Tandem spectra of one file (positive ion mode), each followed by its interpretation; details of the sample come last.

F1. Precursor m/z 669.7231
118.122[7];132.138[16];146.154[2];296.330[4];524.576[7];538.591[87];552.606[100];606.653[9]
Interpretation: Reads as inorganic or metal-containing ion. A better scan would help confirm this. (p = 0.78). Retention time: 68.0 min.

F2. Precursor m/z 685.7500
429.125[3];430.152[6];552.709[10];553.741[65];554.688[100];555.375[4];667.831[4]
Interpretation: Reads as inorganic or metal-containing ion. (p = 0.80). Retention time: 68.3 min.

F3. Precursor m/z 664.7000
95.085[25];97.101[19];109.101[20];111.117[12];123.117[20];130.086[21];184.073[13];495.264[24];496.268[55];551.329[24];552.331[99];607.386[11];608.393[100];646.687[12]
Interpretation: Best ion formula, uncertain: C44H90NO2+. A better scan would help confirm this. Retention time: 68.0 min.

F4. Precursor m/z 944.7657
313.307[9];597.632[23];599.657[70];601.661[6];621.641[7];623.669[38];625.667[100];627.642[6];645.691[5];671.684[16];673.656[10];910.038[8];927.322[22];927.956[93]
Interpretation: Best ion formula, uncertain: C61H102NO6+. Retention time: 69.0 min.

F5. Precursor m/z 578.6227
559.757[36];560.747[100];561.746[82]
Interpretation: Best ion formula, uncertain: C39H80NO+. Retention time: 67.8 min.

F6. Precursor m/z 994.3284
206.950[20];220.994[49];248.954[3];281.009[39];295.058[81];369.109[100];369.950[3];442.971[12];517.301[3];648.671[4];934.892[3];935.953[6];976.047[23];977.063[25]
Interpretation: Reads as siloxane background ion. A better scan would help confirm this. (p = 0.93). Retention time: 68.2 min.

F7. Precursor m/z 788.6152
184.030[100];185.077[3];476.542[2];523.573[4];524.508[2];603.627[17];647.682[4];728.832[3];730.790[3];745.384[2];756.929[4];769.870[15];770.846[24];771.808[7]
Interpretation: Best ion formula, uncertain: C44H87NO8P+. (p = 0.80). Retention time: 67.9 min.

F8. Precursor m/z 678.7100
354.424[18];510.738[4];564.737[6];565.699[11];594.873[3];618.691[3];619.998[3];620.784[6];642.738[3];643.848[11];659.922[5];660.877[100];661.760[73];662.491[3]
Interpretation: Composition C45H92NO2+; not identified further. A better scan would help confirm this. Retention time: 69.2 min.

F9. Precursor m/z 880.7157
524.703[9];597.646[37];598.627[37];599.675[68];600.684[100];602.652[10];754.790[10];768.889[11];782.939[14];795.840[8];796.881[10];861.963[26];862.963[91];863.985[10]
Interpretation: Best ion formula, uncertain: C52H99NO7P+. A better scan would help confirm this. Retention time: 69.3 min.

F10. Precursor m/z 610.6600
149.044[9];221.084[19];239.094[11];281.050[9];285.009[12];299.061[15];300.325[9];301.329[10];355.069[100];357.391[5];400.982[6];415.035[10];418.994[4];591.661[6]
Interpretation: Reads as siloxane background ion. (p = 0.95). Retention time: 68.3 min.

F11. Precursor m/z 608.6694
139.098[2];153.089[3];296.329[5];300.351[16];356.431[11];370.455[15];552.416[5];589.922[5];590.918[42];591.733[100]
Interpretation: Reads as inorganic or metal-containing ion. A better scan would help confirm this. (p = 0.77). Retention time: 69.4 min.

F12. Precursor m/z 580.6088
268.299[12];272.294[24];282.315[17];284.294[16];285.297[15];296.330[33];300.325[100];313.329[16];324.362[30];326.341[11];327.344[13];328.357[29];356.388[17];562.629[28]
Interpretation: Reads as inorganic or metal-containing ion. A better scan would help confirm this. (p = 0.78). Retention time: 67.7 min.

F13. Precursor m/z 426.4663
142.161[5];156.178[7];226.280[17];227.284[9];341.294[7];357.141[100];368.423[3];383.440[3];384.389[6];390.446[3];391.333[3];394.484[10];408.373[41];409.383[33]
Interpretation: Composition C28H60NO+; not identified further. A better scan would help confirm this. Some main peaks are unassigned, so the spectrum may be mixed. Retention time: 68.1 min.

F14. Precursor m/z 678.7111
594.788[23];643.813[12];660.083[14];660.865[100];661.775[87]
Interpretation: Reads as inorganic or metal-containing ion. A better scan would help confirm this. (p = 0.76). Retention time: 68.1 min.

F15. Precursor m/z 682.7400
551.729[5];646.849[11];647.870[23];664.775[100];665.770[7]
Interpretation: Reads as inorganic or metal-containing ion. A better scan would help confirm this. (p = 0.70). Retention time: 68.5 min.

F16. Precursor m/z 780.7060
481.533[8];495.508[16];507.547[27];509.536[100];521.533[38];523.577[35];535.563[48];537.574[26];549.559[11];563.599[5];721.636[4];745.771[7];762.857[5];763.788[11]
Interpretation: Composition C48H94NO6+; not identified further. A better scan would help confirm this. Retention time: 69.2 min.

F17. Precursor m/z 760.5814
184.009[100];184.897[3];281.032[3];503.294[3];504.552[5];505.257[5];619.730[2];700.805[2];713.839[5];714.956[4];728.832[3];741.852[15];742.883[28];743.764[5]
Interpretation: Best ion formula, uncertain: C42H83NO8P+. A better scan would help confirm this. Retention time: 68.7 min.

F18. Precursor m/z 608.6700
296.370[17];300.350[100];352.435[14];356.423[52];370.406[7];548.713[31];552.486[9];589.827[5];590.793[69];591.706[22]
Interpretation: Best ion formula, uncertain: C41H86NO+. Retention time: 68.3 min.

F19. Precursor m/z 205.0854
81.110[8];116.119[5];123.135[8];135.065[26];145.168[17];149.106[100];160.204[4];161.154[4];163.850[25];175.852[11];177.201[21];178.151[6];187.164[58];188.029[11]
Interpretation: Best ion formula, uncertain: C12H13O3+. A better scan would help confirm this. Some main peaks are unassigned, so the spectrum may be mixed. Retention time: 67.7 min.

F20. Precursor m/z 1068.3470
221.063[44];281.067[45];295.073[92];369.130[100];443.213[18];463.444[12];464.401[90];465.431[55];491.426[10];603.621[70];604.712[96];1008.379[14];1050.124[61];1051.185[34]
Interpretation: Reads as siloxane background ion. A better scan would help confirm this. (p = 0.93). Retention time: 68.9 min.

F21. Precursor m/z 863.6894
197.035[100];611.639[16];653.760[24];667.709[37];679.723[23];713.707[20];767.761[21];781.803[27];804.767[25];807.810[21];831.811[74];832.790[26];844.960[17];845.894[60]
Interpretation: Best ion formula, uncertain: C52H96O7P+. This ion alone may not settle the call. Retention time: 69.3 min.

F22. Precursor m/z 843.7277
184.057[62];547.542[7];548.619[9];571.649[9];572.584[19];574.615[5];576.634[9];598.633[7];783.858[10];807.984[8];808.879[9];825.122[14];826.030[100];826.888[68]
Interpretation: Best ion formula, uncertain: C53H96NO6+. The selected precursor is its M+1 isotope peak. Retention time: 68.4 min.

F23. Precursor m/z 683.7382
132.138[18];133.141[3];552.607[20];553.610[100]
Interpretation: Reads as inorganic or metal-containing ion. A better scan would help confirm this. (p = 0.77). Retention time: 69.1 min.

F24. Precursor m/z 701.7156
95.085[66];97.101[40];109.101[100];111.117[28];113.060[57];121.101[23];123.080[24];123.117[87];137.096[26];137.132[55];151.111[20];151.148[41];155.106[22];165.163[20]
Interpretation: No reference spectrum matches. Tentative formulas, best first: C48H93O2+ 0.73. Small ions: 123.117 C9H15+, 109.101 C8H13+, 95.085 C7H11+. Retention time: 69.1 min.

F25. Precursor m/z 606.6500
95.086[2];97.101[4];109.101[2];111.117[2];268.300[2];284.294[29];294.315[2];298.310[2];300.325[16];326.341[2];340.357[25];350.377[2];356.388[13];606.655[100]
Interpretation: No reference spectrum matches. Tentative formulas, best first: C41H84NO+ 0.13. Small ions: 111.117 C8H15+, 97.101 C7H13+, 95.086 C7H11+. Retention time: 69.0 min.

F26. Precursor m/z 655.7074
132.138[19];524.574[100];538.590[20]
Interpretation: Reads as inorganic or metal-containing ion. (p = 0.80). Retention time: 67.8 min.

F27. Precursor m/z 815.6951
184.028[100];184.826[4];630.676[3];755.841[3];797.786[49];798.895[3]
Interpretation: Probably SM 42:1;O2, C47H95N2O6P, as [M+H]+. A better scan would help confirm this. (p = 0.70). Retention time: 68.5 min.

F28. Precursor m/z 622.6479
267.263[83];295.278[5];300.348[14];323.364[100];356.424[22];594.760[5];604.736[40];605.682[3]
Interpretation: Best ion formula, uncertain: C41H84NO2+. Some main peaks are unassigned, so the spectrum may be mixed. Retention time: 68.2 min.

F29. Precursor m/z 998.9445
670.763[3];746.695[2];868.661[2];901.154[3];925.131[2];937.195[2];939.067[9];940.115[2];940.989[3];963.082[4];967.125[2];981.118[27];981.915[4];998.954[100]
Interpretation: Best ion formula, uncertain: C65H124NO5+. A better scan would help confirm this. Retention time: 68.4 min.

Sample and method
Organism: Homo sapiens
Mass spectrometer: LTQ Orbitrap Velos
Run details: method: lipidomics LC-MS/MS, HSST3 column, positive mode; treatment: icMERS-CoV infection; time: 12 h; material: primary lung fibroblasts
Dataset: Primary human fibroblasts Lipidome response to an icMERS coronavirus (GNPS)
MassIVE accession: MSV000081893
